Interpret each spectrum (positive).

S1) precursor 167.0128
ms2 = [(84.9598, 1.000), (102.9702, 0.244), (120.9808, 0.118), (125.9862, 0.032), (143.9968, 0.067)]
Likely inorganic or metal-containing ion. (p = 0.80). Eluted at 7.4 min.

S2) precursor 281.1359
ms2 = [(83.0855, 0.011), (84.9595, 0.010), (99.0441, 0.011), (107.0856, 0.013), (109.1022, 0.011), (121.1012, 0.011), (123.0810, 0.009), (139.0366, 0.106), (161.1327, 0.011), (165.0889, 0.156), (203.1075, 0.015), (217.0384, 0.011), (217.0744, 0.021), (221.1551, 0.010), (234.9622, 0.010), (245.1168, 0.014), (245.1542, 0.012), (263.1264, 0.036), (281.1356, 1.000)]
Best ion formula, uncertain: C13H22NaO5+. (p = 0.81). Eluted at 7.4 min.
Assigned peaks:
- 83.0855 C6H11+ (loss of C7H11NaO5)
- 99.0441 C5H7O2+ (loss of C8H15NaO3)
- 107.0856 C8H11+ (loss of C5H11NaO5)
- 121.1012 C9H13+ (loss of C4H9NaO5)
- 123.0810 C8H11O+ (loss of C5H11NaO4)
- 139.0366 C5H8NaO3+ (loss of C8H14O2)
- 161.1327 C12H17+ (loss of CH5NaO5)
- 165.0889 C8H14NaO2+ (loss of C5H8O3)
- 203.1075 C13H15O2+ (loss of H7NaO3)
- 263.1264 C13H20NaO4+ (loss of H2O)
- 281.1356 C13H22NaO5+ precursor

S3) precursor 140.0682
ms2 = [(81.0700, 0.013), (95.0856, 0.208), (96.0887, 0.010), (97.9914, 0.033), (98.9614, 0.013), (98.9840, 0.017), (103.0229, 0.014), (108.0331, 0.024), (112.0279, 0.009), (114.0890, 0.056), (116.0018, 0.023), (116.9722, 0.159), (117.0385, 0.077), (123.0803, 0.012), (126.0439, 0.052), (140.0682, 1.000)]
Unknown. Eluted at 7.4 min.

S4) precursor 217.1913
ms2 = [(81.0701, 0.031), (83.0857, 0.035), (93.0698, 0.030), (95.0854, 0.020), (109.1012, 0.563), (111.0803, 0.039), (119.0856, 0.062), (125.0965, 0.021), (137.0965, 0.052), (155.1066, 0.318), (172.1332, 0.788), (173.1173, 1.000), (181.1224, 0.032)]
The ion at 109.1012 would be the monomer if this is a proton-bound dimer. Losses from the precursor: C2H7N to 172.1332. By mass alone: 109.1012 C8H13+. Eluted at 7.4 min.

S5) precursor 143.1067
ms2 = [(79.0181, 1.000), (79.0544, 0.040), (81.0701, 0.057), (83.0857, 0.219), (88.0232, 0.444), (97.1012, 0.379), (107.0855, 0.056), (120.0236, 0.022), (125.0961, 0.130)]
Likely formula C8H14O2 ([M+H]+, ion C8H15O2+). Much of the strong signal is not assigned to this ion. Eluted at 7.4 min.

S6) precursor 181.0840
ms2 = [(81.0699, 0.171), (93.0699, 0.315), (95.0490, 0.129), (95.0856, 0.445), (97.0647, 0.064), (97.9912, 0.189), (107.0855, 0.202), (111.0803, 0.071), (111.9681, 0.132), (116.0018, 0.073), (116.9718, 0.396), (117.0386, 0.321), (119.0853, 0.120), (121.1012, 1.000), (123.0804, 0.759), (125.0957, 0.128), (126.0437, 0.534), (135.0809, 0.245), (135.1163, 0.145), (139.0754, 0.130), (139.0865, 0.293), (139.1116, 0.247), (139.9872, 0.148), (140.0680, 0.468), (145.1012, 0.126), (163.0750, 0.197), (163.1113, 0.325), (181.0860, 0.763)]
By mass alone: 123.0804 C8H11O+, 121.1012 C9H13+, 119.0853 C9H11+, 107.0855 C8H11+, 95.0856 C7H11+, 81.0699 C6H9+. Eluted at 7.4 min.

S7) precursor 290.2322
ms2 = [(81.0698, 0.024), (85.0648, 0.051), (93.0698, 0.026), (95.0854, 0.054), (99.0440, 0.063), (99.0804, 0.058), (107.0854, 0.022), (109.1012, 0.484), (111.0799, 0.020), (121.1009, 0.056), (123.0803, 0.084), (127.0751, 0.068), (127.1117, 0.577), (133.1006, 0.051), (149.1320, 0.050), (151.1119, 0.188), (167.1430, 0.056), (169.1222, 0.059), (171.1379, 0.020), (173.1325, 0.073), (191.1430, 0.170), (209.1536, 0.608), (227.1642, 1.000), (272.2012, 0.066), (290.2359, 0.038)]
Best ion formula, uncertain: C15H32NO4+. (p = 0.85). Eluted at 7.5 min.
Assigned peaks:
- 85.0648 C5H9O+
- 95.0854 C7H11+ (loss of C8H21NO4)
- 99.0440 C5H7O2+ (loss of C10H25NO2)
- 99.0804 C6H11O+ (loss of C9H21NO3)
- 109.1012 C8H13+ (loss of C7H19NO4)
- 121.1009 C9H13+ (loss of C6H19NO4)
- 123.0803 C8H11O+ (loss of C7H21NO3)
- 127.0751 C7H11O2+ (loss of C8H21NO2)
- 127.1117 C8H15O+ (loss of C7H17NO3)
- 133.1006 C10H13+ (loss of C5H19NO4)
- 149.1320 C11H17+ (loss of C4H15NO4)
- 151.1119 C10H15O+ (loss of C5H17NO3)
- 173.1325 C13H17+ (loss of C2H15NO4)
- 191.1430 C13H19O+ (loss of C2H13NO3)
- 209.1536 C13H21O2+ (loss of C2H11NO2)
- 227.1642 C13H23O3+ (loss of C2H9NO)
- 290.2359 C15H32NO4+ precursor

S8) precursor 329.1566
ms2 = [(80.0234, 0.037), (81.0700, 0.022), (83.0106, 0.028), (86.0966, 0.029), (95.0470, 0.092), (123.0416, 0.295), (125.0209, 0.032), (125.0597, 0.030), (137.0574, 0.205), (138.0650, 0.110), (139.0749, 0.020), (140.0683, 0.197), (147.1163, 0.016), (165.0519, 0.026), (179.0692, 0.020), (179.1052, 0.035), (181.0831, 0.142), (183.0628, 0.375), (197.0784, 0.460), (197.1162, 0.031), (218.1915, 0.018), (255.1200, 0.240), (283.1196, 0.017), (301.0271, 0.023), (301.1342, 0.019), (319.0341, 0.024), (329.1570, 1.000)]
Likely formula C14H26O7 ([M+Na]+, ion C14H26NaO7+). (p = 0.80). Eluted at 7.5 min.
Assigned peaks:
- 81.0700 C6H9+
- 83.0106 C2H4NaO2+
- 95.0470 C4H8NaO+
- 123.0416 C5H8NaO2+
- 125.0209 C4H6NaO3+
- 125.0597 C7H9O2+
- 137.0574 C6H10NaO2+ (loss of C8H16O5)
- 139.0749 C8H11O2+ (loss of C6H15NaO5)
- 165.0519 C7H10NaO3+ (loss of C7H16O4)
- 179.1052 C9H16NaO2+ (loss of C5H10O5)
- 181.0831 C8H14NaO3+ (loss of C6H12O4)
- 183.0628 C7H12NaO4+ (loss of C7H14O3)
- 197.0784 C8H14NaO4+ (loss of C6H12O3)
- 197.1162 C11H17O3+ (loss of C3H9NaO4)
- 255.1200 C11H20NaO5+ (loss of C3H6O2)
- 329.1570 C14H26NaO7+ precursor

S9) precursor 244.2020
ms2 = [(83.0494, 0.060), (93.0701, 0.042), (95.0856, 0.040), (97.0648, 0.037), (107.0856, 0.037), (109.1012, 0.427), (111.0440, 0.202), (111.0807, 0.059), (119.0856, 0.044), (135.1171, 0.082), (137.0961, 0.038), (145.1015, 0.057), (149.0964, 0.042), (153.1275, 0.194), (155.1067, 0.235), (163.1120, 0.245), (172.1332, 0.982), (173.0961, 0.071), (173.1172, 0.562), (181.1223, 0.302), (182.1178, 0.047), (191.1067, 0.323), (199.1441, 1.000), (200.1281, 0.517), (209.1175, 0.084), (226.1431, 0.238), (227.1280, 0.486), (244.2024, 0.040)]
Losses from the precursor: C2H7N to 199.1441. By mass alone: 155.1067 C9H15O2+, 153.1275 C10H17O+, 135.1171 C10H15+, 111.0807 C7H11O+, 109.1012 C8H13+, 83.0494 C5H7O+. Eluted at 7.5 min.

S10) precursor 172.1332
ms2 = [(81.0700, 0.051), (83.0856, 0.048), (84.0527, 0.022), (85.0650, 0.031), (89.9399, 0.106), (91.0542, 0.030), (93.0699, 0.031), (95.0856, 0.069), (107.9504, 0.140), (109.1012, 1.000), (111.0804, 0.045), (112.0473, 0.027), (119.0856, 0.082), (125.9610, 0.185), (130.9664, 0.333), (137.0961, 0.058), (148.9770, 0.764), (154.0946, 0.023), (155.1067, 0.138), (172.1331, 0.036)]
Likely formula C9H14O2 ([M+NH4]+, ion C9H18NO2+). Much of the strong signal is not assigned to this ion. Eluted at 7.5 min.

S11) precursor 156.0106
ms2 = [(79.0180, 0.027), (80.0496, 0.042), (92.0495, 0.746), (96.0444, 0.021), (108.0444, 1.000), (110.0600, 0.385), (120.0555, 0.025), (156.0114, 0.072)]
[M+H-H2O]+ of C6H7NO3S; best candidate, uncertain: Sulfanilic acid, Nc1ccc(S(=O)(=O)O)cc1. Likely class: Benzene and substituted derivatives. (p = 0.55). Eluted at 7.6 min.
Candidates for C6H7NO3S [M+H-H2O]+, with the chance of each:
- Sulfanilic acid, Nc1ccc(S(=O)(=O)O)cc1 0.55
- other 0.45
Assigned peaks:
- 80.0496 C5H6N+ (loss of CO2S)
- 92.0495 C6H6N+ (loss of O2S)
- 108.0444 C6H6NO+ (loss of OS)
- 156.0114 C6H6NO2S+ precursor

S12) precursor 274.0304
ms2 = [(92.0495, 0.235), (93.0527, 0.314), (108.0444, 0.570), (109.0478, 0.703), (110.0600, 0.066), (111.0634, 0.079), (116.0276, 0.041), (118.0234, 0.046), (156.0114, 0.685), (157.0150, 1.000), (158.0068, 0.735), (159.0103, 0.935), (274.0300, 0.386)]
By mass alone: 108.0444 C6H6NO+, 92.0495 C6H6N+. Eluted at 7.6 min.

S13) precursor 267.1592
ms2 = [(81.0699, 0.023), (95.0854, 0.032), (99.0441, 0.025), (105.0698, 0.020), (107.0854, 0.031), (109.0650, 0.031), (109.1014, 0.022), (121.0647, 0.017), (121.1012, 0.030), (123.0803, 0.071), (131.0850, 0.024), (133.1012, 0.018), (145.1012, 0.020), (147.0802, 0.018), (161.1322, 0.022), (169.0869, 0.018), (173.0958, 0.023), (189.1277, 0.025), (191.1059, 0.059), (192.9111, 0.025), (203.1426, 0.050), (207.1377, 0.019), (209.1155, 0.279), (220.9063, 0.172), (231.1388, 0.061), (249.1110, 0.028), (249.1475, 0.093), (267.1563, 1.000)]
Losses from the precursor: 2 H2O to 231.1388, CH2O2 + H2O to 203.1426, C6H10O4 to 121.1012. By mass alone: 161.1322 C12H17+, 145.1012 C11H13+, 133.1012 C10H13+, 131.0850 C10H11+, 121.1012 C9H13+, 109.1014 C8H13+, 109.0650 C7H9O+, 107.0854 C8H11+, 105.0698 C8H9+, 99.0441 C5H7O2+, 95.0854 C7H11+, 81.0699 C6H9+. Eluted at 7.6 min.

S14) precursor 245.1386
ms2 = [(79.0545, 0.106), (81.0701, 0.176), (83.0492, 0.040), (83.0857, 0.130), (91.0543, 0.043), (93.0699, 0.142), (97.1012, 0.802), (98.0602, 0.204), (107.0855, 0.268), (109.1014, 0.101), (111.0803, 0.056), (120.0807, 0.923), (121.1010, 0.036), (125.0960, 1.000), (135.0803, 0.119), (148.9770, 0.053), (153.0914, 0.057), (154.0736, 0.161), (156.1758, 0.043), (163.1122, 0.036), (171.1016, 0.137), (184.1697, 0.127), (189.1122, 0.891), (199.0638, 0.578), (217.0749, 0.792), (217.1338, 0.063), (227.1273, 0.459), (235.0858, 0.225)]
Losses from the precursor: H2O to 227.1273, C6H10O5 to 83.0857. By mass alone: 120.0807 C8H10N+, 109.1014 C8H13+, 107.0855 C8H11+, 98.0602 C5H8NO+, 97.1012 C7H13+, 93.0699 C7H9+, 83.0857 C6H11+, 81.0701 C6H9+, 79.0545 C6H7+. Commonly read as 120.0807 (phenylalanine immonium), though other structures fit. Eluted at 7.6 min.

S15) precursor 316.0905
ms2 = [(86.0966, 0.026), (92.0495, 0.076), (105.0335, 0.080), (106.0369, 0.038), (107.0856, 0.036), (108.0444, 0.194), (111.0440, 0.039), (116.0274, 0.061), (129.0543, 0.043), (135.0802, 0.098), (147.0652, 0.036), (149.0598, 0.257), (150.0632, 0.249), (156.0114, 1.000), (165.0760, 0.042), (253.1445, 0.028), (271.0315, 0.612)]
Candidate ion formulas, none certain: C13H13F3N3O3+ 0.12. By mass alone: 108.0444 C6H6NO+, 92.0495 C6H6N+. Eluted at 7.7 min.

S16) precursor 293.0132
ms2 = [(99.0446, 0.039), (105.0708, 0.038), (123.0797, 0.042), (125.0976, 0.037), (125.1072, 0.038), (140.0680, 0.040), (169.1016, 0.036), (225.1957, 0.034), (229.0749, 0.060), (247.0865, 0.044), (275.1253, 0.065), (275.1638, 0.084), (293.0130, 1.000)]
Composition C9H10N4NaO2S2+; not identified further. Another ion of the same compound would help confirm this. Eluted at 7.7 min.

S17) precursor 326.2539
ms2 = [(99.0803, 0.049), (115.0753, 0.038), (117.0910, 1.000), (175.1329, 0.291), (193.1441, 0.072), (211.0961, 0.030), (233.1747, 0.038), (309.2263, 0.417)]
Tentatively PPG (5), CC(O)COC(C)COC(C)COC(C)COC(C)CO or a related isomer (C15H32O6, [M+NH4]+). (p = 0.57). Eluted at 7.7 min.
Candidates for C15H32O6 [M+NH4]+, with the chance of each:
- PPG (5), CC(O)COC(C)COC(C)COC(C)COC(C)CO 0.33
- OCCCOCCCOCCCOCCCOCCCO 0.22
- CC(O)COCC(C)OCC(C)OCC(C)OCC(C)O (in silico) 0.06
- CC(O)COC(C)COCC(C)OCC(C)OCC(C)O 0.04
- CC(O)COCC(C)OC(C)COCC(C)OC(C)CO 0.03
- other 0.32
Assigned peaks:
- 99.0803 C6H11O+
- 117.0910 C6H13O2+
- 175.1329 C9H19O3+ (loss of C6H17NO3)
- 193.1441 C9H21O4+ (loss of C6H15NO2)
- 309.2263 C15H33O6+ (loss of NH3)

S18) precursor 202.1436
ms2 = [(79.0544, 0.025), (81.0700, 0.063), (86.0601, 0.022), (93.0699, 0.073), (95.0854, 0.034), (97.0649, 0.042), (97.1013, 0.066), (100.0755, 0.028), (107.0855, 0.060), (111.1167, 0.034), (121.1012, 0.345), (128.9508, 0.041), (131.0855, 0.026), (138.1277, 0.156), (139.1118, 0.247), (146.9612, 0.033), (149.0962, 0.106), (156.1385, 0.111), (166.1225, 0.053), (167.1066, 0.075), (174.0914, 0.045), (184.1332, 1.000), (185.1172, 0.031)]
[M+H]+ of C10H19NO3; best candidate, uncertain: 10-amino-10-oxodecanoic acid, NC(=O)CCCCCCCCC(=O)O. Likely class: Fatty Acyls. (p = 0.62). Eluted at 7.7 min.
Candidates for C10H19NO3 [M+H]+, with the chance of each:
- 10-amino-10-oxodecanoic acid, NC(=O)CCCCCCCCC(=O)O 0.62
- 8-amino-3,6-dimethyl-8-oxooctanoic acid, CC(CCC(C)CC(=O)O)CC(N)=O 0.08
- other 0.30
Assigned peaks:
- 81.0700 C6H9+ (loss of C4H11NO3)
- 93.0699 C7H9+ (loss of C3H11NO3)
- 97.0649 C6H9O+ (loss of C4H11NO2)
- 97.1013 C7H13+ (loss of C3H7NO3)
- 107.0855 C8H11+ (loss of C2H9NO3)
- 121.1012 C9H13+ (loss of CH7NO3)
- 138.1277 C9H16N+ (loss of CH2O2 + H2O)
- 139.1118 C9H15O+ (loss of CH5NO2)
- 149.0962 C10H13O+ (loss of 2 H2O + NH3)
- 156.1385 C9H18NO+ (loss of CH2O2)
- 166.1225 C10H16NO+ (loss of 2 H2O)
- 167.1066 C10H15O2+ (loss of H2O + NH3)
- 184.1332 C10H18NO2+ (loss of H2O)

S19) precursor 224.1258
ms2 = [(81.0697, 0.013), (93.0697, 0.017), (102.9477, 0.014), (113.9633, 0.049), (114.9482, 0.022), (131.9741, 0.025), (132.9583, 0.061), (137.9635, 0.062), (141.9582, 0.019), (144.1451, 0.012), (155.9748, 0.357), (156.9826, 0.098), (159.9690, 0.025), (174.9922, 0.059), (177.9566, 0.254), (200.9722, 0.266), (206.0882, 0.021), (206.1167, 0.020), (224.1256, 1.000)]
Composition C10H19NNaO3+; not identified further. Another ion of the same compound would help confirm this. Eluted at 7.8 min.
